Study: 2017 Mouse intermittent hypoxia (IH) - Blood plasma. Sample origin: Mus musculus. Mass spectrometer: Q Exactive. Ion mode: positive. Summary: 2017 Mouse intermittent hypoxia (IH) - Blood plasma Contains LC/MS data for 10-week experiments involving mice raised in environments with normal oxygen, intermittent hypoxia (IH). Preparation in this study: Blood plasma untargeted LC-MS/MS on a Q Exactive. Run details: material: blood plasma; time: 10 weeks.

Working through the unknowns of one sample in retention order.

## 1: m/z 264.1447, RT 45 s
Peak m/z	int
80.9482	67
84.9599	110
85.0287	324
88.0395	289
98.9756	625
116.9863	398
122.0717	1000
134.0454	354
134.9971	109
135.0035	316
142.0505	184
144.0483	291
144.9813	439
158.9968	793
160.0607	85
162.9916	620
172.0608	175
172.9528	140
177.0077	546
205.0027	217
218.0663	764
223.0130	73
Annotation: Tentative composition C11H22NO6+. This spectrum alone may not be enough to confirm it. Some main peaks are unassigned, so the spectrum may be mixed.

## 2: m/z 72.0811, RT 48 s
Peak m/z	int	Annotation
53.0392	15
55.0548	798	C4H7+ loss of NH3
56.0500	29
56.0581	36
57.0578	246
58.0612	8
72.0812	1000	C4H10N+ precursor
Annotation: Tentative composition C4H10N+. May be an in-source fragment.

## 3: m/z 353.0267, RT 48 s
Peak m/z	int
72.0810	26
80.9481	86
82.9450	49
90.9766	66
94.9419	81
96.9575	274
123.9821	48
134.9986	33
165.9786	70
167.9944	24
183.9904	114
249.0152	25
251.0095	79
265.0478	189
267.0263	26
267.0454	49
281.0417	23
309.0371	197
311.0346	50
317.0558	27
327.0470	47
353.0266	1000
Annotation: Probably not a sample metabolite as such: calcium adduct ion, CaC10H14N2O8Na+.
